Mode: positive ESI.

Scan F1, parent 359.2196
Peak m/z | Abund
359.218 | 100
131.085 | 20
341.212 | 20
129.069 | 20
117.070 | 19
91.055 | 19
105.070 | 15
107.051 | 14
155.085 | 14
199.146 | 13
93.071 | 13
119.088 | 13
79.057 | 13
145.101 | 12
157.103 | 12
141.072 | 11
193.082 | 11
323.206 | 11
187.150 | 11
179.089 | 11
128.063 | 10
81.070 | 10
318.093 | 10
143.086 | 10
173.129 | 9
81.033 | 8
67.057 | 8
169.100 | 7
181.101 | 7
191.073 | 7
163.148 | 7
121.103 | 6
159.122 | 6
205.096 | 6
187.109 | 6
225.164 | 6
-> Mass differences fit H2O to 341.212. By mass alone: 157.103 C12H13+, 143.086 C11H11+, 107.051 C7H7O+, 105.070 C8H9+, 93.071 C7H9+, 91.055 C7H7+, 81.070 C6H9+. Often a marker: 91.055 (benzyl or tropylium); isomers are possible. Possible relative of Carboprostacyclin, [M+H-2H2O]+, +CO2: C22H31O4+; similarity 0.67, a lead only. RT 405 s.

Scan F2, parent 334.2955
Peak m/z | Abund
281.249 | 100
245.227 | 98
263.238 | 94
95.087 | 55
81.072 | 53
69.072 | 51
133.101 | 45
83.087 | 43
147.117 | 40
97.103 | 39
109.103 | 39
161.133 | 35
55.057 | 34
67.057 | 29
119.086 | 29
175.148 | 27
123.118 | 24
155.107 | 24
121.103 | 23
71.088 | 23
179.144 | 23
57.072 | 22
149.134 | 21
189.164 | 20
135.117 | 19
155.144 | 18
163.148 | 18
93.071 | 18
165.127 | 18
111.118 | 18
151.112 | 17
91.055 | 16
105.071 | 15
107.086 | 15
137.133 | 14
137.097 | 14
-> [M+NH4]+ of C18H36O4; probably 9,10-Dihydroxystearic acid, CCCCCCCCC(O)C(O)CCCCCCCC(=O)O or a near isomer. Class: Fatty Acyls. RT 417 s.
Chance of each structure for C18H36O4 [M+NH4]+: 9,10-Dihydroxystearic acid, CCCCCCCCC(O)C(O)CCCCCCCC(=O)O 34%; 9,18-dihydroxyoctadecanoic acid, O=C(O)CCCCCCCC(O)CCCCCCCCCO 8%; 8,10-dihydroxyoctadecanoic acid, CCCCCCCCC(O)CC(O)CCCCCCC(=O)O 4%; 6,7-dihydroxyoctadecanoic acid, CCCCCCCCCCCC(O)C(O)CCCCC(=O)O 3%; 10,18-dihydroxyoctadecanoic acid, O=C(O)CCCCCCCCC(O)CCCCCCCCO 3%; not listed 48%
Peaks: 281.249 = C18H33O2+; 263.238 = C18H31O+; 245.227 = C18H29+; 179.144 = C12H19O+; 175.148 = C13H19+; 165.127 = C11H17O+; 163.148 = C12H19+; 161.133 = C12H17+; 155.144 = C10H19O+; 155.107 = C9H15O2+; 151.112 = C10H15O+; 149.134 = C11H17+; 147.117 = C11H15+; 137.133 = C10H17+; 137.097 = C9H13O+; 135.117 = C10H15+; 133.101 = C10H13+; 123.118 = C9H15+; 121.103 = C9H13+; 119.086 = C9H11+; 111.118 = C8H15+; 109.103 = C8H13+; 107.086 = C8H11+; 105.071 = C8H9+; 97.103 = C7H13+; 95.087 = C7H11+; 93.071 = C7H9+; 91.055 = C7H7+; 83.087 = C6H11+; 81.072 = C6H9+

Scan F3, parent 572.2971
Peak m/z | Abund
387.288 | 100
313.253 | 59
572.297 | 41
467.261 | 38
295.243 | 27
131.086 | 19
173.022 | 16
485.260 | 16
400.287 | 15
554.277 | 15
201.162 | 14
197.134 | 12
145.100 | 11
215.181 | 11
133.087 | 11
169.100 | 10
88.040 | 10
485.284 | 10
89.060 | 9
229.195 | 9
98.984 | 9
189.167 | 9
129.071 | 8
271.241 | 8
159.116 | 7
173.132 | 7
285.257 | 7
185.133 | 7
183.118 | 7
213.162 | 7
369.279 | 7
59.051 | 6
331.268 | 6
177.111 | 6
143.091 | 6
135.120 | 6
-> A weak lead: LPS 22:5, C28H46NO9P, [M+H]+. RT 414 s.
Peaks: 572.297 = C28H47NO9P+ precursor; 467.261 = C25H40O6P+; 387.288 = C25H39O3+; 313.253 = C22H33O+; 285.257 = C21H33+; 271.241 = C20H31+; 229.195 = C17H25+; 215.181 = C16H23+; 197.134 = C15H17+; 185.133 = C14H17+; 183.118 = C14H15+; 173.022 = C3H10O6P+; 169.100 = C6H18O3P+; 133.087 = C6H13O3+; 131.086 = C10H11+; 129.071 = C10H9+; 98.984 = H4O4P+; 89.060 = C4H9O2+; 88.040 = C3H6NO2+

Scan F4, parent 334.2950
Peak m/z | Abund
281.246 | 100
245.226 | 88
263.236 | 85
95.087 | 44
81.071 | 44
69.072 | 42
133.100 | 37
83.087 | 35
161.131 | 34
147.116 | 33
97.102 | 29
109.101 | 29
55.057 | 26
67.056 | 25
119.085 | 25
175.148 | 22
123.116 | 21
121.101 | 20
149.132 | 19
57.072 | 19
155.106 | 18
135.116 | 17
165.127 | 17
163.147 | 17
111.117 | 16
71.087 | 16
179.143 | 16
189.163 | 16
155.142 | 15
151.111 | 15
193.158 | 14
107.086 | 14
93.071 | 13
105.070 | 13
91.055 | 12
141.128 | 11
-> Composition C18H40NO4+; not identified further. Class: Fatty Acyls. RT 416 s.
Peaks: 245.226 = C18H29+; 179.143 = C12H19O+; 175.148 = C13H19+; 165.127 = C11H17O+; 155.106 = C9H15O2+; 149.132 = C11H17+; 141.128 = C9H17O+; 135.116 = C10H15+; 123.116 = C9H15+; 121.101 = C9H13+; 119.085 = C9H11+; 111.117 = C8H15+; 109.101 = C8H13+; 107.086 = C8H11+; 105.070 = C8H9+; 97.102 = C7H13+; 95.087 = C7H11+; 93.071 = C7H9+; 91.055 = C7H7+; 83.087 = C6H11+; 81.071 = C6H9+; 71.087 = C5H11+

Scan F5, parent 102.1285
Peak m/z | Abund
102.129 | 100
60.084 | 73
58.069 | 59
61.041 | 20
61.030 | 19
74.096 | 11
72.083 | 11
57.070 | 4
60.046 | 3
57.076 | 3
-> Composition C6H16N+; not identified further. Some main peaks are unassigned, so the spectrum may be mixed. RT 404 s.

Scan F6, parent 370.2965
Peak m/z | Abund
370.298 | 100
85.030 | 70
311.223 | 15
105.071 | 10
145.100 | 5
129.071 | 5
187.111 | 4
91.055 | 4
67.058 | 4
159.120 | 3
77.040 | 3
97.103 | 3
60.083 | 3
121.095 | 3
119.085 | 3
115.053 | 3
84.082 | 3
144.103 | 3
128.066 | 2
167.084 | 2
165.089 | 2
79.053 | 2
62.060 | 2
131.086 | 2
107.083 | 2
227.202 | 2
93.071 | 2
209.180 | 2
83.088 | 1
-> Ion formula probably C21H40NO4+. RT 408 s.
Peaks: 370.298 = C21H40NO4+ precursor; 311.223 = C18H31O4+; 129.071 = C10H9+; 105.071 = C8H9+; 97.103 = C7H13+; 91.055 = C7H7+; 85.030 = C4H5O2+; 77.040 = C6H5+

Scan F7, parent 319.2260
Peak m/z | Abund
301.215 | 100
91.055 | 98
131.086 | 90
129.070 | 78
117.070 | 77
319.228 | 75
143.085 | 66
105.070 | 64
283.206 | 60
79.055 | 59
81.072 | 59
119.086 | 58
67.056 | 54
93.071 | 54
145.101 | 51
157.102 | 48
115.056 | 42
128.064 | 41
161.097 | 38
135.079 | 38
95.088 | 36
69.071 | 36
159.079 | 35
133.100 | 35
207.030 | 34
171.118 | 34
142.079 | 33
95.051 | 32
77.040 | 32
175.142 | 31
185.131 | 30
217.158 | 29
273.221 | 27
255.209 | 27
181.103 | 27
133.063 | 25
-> Composition C20H31O3+; not identified further. RT 416 s.
Chance of each structure: Prostaglandin A1, CCCCCC(O)C=CC1C=CC(=O)C1CCCCCCC(=O)O as [M+H-H2O]+ 20%; 7-(2-oct-1-enyl-5-oxocyclopentylidene)hept-5-enoic acid, CCCCCCC=CC1CCC(=O)C1=CC=CCCCC(=O)O as [M+H]+ 5%; CCCCCC=CC=C1C(=O)CCC1CC=CCCCC(=O)O as [M+H]+ 4%; not listed 71%
Peaks: 319.228 = C20H31O3+ precursor; 283.206 = C20H27O+; 273.221 = C19H29O+; 217.158 = C15H21O+; 171.118 = C13H15+; 161.097 = C11H13O+; 157.102 = C12H13+; 145.101 = C11H13+; 131.086 = C10H11+; 129.070 = C10H9+; 119.086 = C9H11+; 117.070 = C9H9+; 115.056 = C9H7+; 105.070 = C8H9+; 95.051 = C6H7O+; 93.071 = C7H9+; 91.055 = C7H7+; 79.055 = C6H7+; 77.040 = C6H5+; 69.071 = C5H9+

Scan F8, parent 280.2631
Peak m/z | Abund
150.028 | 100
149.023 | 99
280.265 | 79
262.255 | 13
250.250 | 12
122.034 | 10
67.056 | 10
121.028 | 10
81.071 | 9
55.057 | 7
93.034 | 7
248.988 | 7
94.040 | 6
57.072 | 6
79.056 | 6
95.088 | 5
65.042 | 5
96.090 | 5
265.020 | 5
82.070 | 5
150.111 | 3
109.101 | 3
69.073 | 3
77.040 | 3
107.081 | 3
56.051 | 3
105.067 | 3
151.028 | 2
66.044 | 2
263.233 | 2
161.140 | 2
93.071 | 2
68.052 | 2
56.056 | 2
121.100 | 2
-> Ion formula probably C18H34NO+. A better scan would help confirm this. Some main peaks are unassigned, so the spectrum may be mixed. RT 411 s.

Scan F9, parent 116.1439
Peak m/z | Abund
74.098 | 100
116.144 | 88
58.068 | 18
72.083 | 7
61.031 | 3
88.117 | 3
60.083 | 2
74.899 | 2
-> Ion formula probably C7H18N+. A better scan would help confirm this. Some main peaks are unassigned, so the spectrum may be mixed. RT 409 s.

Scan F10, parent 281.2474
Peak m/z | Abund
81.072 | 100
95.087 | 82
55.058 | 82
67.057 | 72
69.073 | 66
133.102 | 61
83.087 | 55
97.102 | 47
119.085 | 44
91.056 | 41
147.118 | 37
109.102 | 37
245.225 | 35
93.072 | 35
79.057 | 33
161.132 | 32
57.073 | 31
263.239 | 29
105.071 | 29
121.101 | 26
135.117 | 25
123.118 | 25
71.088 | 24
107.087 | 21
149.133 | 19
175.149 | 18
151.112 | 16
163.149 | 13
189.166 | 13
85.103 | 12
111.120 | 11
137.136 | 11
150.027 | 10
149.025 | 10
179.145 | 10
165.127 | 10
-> Composition C18H33O2+; not identified further. Class: Fatty Acyls. RT 416 s.
Peaks: 263.239 = C18H31O+; 179.145 = C12H19O+; 165.127 = C11H17O+; 163.149 = C12H19+; 151.112 = C10H15O+; 149.133 = C11H17+; 147.118 = C11H15+; 135.117 = C10H15+; 133.102 = C10H13+; 123.118 = C9H15+; 121.101 = C9H13+; 119.085 = C9H11+; 109.102 = C8H13+; 107.087 = C8H11+; 105.071 = C8H9+; 97.102 = C7H13+; 95.087 = C7H11+; 91.056 = C7H7+; 83.087 = C6H11+

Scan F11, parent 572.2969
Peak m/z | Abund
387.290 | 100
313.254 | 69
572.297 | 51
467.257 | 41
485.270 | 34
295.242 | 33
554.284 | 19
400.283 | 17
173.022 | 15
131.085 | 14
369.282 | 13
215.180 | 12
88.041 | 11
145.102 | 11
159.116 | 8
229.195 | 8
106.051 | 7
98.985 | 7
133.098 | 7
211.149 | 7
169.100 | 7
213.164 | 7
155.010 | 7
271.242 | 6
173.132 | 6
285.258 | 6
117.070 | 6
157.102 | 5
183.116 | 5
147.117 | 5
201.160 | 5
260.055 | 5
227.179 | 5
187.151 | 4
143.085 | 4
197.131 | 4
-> A weak lead: LPS 22:5, C28H46NO9P, [M+H]+. RT 412 s.
Peaks: 572.297 = C28H47NO9P+ precursor; 485.270 = C25H42O7P+; 467.257 = C25H40O6P+; 387.290 = C25H39O3+; 369.282 = C25H37O2+; 313.254 = C22H33O+; 285.258 = C21H33+; 271.242 = C20H31+; 229.195 = C17H25+; 227.179 = C17H23+; 215.180 = C16H23+; 213.164 = C16H21+; 211.149 = C16H19+; 197.131 = C8H22O3P+; 183.116 = C7H20O3P+; 173.132 = C13H17+; 173.022 = C3H10O6P+; 169.100 = C6H18O3P+; 157.102 = C12H13+; 147.117 = C11H15+; 145.102 = C11H13+; 143.085 = C11H11+; 131.085 = C10H11+; 117.070 = C9H9+; 106.051 = C3H8NO3+; 98.985 = H4O4P+; 88.041 = C3H6NO2+

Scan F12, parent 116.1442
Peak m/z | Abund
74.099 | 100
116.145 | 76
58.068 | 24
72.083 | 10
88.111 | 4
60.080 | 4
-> Ion formula probably C7H18N+. Some main peaks are unassigned, so the spectrum may be mixed. RT 401 s.

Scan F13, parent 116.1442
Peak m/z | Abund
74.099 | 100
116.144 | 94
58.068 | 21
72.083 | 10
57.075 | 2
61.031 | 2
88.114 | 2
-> Ion formula probably C7H18N+. Some main peaks are unassigned, so the spectrum may be mixed. RT 407 s.

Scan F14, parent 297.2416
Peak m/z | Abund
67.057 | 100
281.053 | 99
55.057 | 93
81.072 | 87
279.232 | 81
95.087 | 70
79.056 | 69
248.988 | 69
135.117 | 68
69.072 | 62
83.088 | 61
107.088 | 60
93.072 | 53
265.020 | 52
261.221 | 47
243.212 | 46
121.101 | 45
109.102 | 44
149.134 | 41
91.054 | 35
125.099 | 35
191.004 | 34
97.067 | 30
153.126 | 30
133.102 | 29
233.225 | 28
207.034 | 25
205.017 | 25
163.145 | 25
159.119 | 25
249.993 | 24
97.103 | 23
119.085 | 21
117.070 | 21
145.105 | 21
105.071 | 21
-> Composition C18H33O3+; not identified further. Some main peaks are unassigned, so the spectrum may be mixed. RT 402 s.

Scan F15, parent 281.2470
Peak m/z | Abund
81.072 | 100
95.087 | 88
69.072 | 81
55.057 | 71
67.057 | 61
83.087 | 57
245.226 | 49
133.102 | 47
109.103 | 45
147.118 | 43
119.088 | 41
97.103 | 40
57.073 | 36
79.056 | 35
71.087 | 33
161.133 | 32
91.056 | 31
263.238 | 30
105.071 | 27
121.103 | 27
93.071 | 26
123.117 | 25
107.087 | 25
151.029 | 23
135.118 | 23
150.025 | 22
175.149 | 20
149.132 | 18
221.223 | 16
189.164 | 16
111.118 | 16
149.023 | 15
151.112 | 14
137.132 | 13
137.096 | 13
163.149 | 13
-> Composition C18H33O2+; not identified further. This ion alone may not settle the call. RT 418 s.
Peaks: 263.238 = C18H31O+; 245.226 = C18H29+; 163.149 = C12H19+; 151.112 = C10H15O+; 149.132 = C11H17+; 147.118 = C11H15+; 137.132 = C10H17+; 137.096 = C9H13O+; 135.118 = C10H15+; 133.102 = C10H13+; 123.117 = C9H15+; 121.103 = C9H13+; 111.118 = C8H15+; 109.103 = C8H13+; 107.087 = C8H11+; 105.071 = C8H9+; 97.103 = C7H13+; 95.087 = C7H11+; 93.071 = C7H9+; 91.056 = C7H7+; 71.087 = C5H11+

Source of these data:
Organism: Homo sapiens
Mass spectrometer: Q-Tof Premier
Study design: Serum metabolomics of human samples analysed by LC-MS on a Q-Tof Premier.
This injection: method: Q-Tof Premier; material: serum
Dataset: serum metabolomics
Repository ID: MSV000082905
